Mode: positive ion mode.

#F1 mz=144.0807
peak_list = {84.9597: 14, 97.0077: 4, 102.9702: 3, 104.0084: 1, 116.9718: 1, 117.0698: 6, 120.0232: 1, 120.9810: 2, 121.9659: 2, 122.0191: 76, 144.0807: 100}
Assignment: Best ion formula, uncertain: C10H10N+. Possibly formed in the source. RT 1.1 min.

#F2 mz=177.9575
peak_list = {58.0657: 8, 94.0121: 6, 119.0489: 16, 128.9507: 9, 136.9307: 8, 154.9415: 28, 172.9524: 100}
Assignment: Likely inorganic or metal-containing ion. Estimated probability 0.80. RT 1.1 min.

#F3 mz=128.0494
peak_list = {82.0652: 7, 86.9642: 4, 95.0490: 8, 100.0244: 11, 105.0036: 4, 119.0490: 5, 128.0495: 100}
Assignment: Best ion formula, uncertain: C9H6N+. This ion alone may not settle the call. RT 1.0 min.

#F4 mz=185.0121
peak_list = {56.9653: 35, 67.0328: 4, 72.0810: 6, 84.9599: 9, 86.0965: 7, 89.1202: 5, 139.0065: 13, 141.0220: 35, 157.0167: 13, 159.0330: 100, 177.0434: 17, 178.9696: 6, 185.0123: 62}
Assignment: Reads as calcium adduct ion (CaC6H9O4+). Estimated probability 0.71. RT 0.7 min.

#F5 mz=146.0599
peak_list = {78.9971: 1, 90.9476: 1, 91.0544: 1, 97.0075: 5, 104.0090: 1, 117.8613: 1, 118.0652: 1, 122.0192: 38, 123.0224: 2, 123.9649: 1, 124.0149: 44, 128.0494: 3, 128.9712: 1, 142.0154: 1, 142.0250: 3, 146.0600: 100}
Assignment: Ion formula C9H8NO+; adduct and structure open. RT 1.1 min.

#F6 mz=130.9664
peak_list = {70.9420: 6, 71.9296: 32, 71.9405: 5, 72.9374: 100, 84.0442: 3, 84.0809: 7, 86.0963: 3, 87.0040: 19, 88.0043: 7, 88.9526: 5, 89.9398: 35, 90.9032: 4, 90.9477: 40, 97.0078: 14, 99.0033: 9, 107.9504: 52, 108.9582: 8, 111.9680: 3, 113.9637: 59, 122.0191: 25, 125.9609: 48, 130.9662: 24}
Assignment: Likely inorganic or metal-containing ion. Estimated probability 0.80. RT 0.7 min.

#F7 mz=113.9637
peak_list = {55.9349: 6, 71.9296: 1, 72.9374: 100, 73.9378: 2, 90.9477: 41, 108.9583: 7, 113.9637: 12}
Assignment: Likely inorganic or metal-containing ion. Estimated probability 0.80. RT 1.1 min.

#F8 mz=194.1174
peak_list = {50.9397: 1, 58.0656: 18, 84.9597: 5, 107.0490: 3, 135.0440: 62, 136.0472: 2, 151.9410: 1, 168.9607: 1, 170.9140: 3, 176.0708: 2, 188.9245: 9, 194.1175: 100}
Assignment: Tentatively (4-carboxyphenyl)methyl-trimethylazanium, C[N+](C)(C)Cc1ccc(C(=O)O)cc1 (C11H16NO2, [M]+). Estimated probability 0.56. RT 1.1 min.
Assigned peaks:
58.0656 C3H8N+
107.0490 C7H7O+ loss of C4H9NO
135.0440 C8H7O2+ loss of C3H9N
194.1175 C11H16NO2+ (precursor)
Chance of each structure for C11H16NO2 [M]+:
(4-carboxyphenyl)methyl-trimethylazanium, C[N+](C)(C)Cc1ccc(C(=O)O)cc1: 56%
(3-carboxyphenyl)methyl-trimethylazanium, C[N+](C)(C)Cc1cccc(C(=O)O)c1: 6%
none of these: 38%

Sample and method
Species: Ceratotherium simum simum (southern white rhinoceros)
Instrument: Q Exactive
Sample: health: healthy; latitude and longitude as deposited: 32.88 N, 117.23 W; material: feces; extract: methanol-water (1:1); sex: female; setting: zoo; method: C18 reverse phase, positive ESI, Q Exactive
Dataset: SD Zoo - Rhino fecal samples 2019
